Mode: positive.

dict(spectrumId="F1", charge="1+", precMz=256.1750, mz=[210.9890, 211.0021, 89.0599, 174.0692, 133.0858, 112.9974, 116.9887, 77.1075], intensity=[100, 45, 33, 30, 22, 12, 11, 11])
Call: Ion formula C10H26NO6+; adduct and structure open. Another ion of the same compound would help confirm this. Some main peaks are unassigned, so the spectrum may be mixed. The spectrum may be mixed. tR 28.8 min. Energy setting: 30.

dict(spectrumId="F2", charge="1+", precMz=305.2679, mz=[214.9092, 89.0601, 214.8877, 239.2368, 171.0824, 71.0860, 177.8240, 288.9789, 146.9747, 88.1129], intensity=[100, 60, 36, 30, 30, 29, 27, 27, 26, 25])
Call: Fragments with one fitting formula: 89.0601 C4H9O2+, 71.0860 C5H11+. tR 28.8 min. Energy setting: 30.

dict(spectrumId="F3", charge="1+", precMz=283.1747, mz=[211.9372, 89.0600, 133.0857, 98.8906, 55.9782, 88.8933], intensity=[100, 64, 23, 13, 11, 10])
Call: Ion formula C12H27O7+; adduct and structure open. Possibly formed in the source. Some main peaks are unassigned, so the spectrum may be mixed. tR 28.8 min. Energy setting: 30.

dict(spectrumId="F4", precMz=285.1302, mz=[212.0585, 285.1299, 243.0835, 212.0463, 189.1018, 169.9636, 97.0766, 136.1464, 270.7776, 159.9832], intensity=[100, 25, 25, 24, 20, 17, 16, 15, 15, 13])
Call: Losses from the precursor: C3H6 to 243.0835. tR 28.9 min. Energy setting: 30.

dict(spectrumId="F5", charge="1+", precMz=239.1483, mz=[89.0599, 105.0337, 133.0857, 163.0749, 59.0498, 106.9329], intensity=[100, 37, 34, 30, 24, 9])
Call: Tentatively pentaethylene glycol, OCCOCCOCCOCCOCCO or a related isomer (C10H22O6, [M+H]+). Confidence 0.62. tR 28.8 min. Energy setting: 30.
Annotated peaks: m/z 59.0498 C3H7O+ (C7H16O5 lost) | m/z 89.0599 C4H9O2+ (C6H14O4 lost) | m/z 105.0337 C7H5O+ (C3H18O5 lost) | m/z 133.0857 C6H13O3+ (C4H10O3 lost)
Structure candidates for C10H22O6 [M+H]+, most likely first: pentaethylene glycol, OCCOCCOCCOCCOCCO: 0.26 | other: 0.74

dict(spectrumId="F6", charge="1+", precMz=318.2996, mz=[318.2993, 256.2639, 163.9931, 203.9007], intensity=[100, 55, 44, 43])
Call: Best ion formula, uncertain: C18H40NO3+. tR 28.9 min. Energy setting: 30.

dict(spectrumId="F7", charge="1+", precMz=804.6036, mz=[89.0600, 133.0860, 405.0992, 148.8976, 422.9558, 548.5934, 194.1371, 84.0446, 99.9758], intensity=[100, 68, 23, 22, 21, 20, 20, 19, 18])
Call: Fragments with one fitting formula: 133.0860 C6H13O3+, 89.0600 C4H9O2+, 84.0446 C4H6NO+. tR 28.9 min. Energy setting: 30.

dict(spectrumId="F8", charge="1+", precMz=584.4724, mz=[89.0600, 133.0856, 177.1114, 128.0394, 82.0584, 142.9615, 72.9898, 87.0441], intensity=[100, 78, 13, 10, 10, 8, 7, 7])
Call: Tentatively CCCCCCCCCCCCCCOCCOCCOCCOCCOCCOCCOCCOCCO or a related isomer (C30H62O9, [M+NH4]+). Class: Organooxygen compounds. Confidence 0.52. tR 28.8 min. Energy setting: 30.
Annotated peaks: m/z 87.0441 C4H7O2+ | m/z 89.0600 C4H9O2+ | m/z 133.0856 C6H13O3+ | m/z 177.1114 C8H17O4+
Structure candidates for C30H62O9 [M+NH4]+, most likely first: CCCCCCCCCCCCCCOCCOCCOCCOCCOCCOCCOCCOCCO: 0.35 | other: 0.65

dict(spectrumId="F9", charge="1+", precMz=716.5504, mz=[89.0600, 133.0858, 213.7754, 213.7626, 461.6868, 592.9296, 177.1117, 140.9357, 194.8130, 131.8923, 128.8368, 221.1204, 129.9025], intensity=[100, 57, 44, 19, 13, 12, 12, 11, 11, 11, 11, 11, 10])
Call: C36H78NO12+; most likely C36H74O12 as [M+NH4]+. No structure assigned. A better scan would help confirm this. Confidence 0.71. tR 28.8 min. Energy setting: 30.
Annotated peaks: m/z 89.0600 C4H9O2+ | m/z 133.0858 C6H13O3+ | m/z 177.1117 C8H17O4+ | m/z 221.1204 C16H15N+•

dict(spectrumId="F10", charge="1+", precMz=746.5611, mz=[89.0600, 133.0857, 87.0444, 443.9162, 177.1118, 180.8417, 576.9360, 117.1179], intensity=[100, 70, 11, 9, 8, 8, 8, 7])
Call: Tentatively CCCCCCCCCCCCCOCCOCCOCCOCCOCCOCCOCCOCCOCCOCCOCCOCCO or a related isomer (C37H76O13, [M+NH4]+). Class: Organooxygen compounds. Confidence 0.52. tR 28.8 min. Energy setting: 30.
Annotated peaks: m/z 87.0444 C4H7O2+ | m/z 89.0600 C4H9O2+ | m/z 133.0857 C6H13O3+ | m/z 177.1118 C8H17O4+
Structure candidates for C37H76O13 [M+NH4]+, most likely first: CCCCCCCCCCCCCOCCOCCOCCOCCOCCOCCOCCOCCOCCOCCOCCOCCO: 0.28 | CC(C)CCCCCCCCCCOCCOCCOCCOCCOCCOCCOCCOCCOCCOCCOCCOCCO: 0.04 | other: 0.68

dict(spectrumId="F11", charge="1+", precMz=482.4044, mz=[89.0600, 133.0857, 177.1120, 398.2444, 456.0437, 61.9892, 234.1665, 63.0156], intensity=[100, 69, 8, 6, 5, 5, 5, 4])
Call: C25H56NO7+; most likely C25H52O7 as [M+NH4]+. No structure assigned. Class: Organooxygen compounds. Confidence 0.85. tR 28.8 min. Energy setting: 30.
Structure candidates for C25H52O7 [M+NH4]+, most likely first: CCCCCCCCCCCCCOCCOCCOCCOCCOCCOCCO: 0.27 | CCCCCCCCCCCC(C)OCCOCCOCCOCCOCCOCCO (in silico): 0.08 | other: 0.65

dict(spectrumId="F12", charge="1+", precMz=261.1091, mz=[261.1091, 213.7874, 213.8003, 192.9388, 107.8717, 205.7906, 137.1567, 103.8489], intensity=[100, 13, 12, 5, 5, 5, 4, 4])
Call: Ion formula C13H18NaO4+; adduct and structure open. Another ion of the same compound would help confirm this. tR 28.8 min. Energy setting: 30.

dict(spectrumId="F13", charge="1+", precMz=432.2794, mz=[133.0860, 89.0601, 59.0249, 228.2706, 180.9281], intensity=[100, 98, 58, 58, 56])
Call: Best ion formula, uncertain: C18H42NO10+. Confidence 0.86. tR 28.8 min. Energy setting: 30.
Annotated peaks: m/z 89.0601 C4H9O2+ | m/z 133.0860 C6H13O3+

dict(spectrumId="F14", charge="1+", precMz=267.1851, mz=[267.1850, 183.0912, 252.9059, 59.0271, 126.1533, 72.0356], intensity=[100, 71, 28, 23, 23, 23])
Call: Best ion formula, uncertain: C18H23N2+. The spectrum may be mixed. tR 28.9 min. Energy setting: 30.

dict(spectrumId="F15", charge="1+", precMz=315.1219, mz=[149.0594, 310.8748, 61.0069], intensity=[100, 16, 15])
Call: Best ion formula, uncertain: C18H19O5+. Confidence 0.64. tR 28.9 min. Energy setting: 30.
Annotated peaks: m/z 149.0594 C9H9O2+ (C9H10O3 lost)

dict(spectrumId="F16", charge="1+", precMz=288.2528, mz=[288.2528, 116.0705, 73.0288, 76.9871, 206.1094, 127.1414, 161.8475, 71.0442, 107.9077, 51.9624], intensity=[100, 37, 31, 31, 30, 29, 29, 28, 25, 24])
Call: Best ion formula, uncertain: C16H34NO3+. Some main peaks are unassigned, so the spectrum may be mixed. tR 28.9 min. Energy setting: 30.

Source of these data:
MS platform: Thermo Q Exactive HF-X Orbitrap
Run type: pooled QC
Method: reversed phase C30, polarity switching
Sample metadata: material: Blood (plasma); sample source: Plasma VLDL Fraction; chromatography: Reversed phase; Thermo Accucore C30 (150 x 2.1 mm, 2.6 µm); sec fraction: QC Pool
Project: Lipidomics characterization from plasma VLDL fractions isolated from human PNPLA3 wild type and human PNPLA3(I148M) knock in mice.
Accession: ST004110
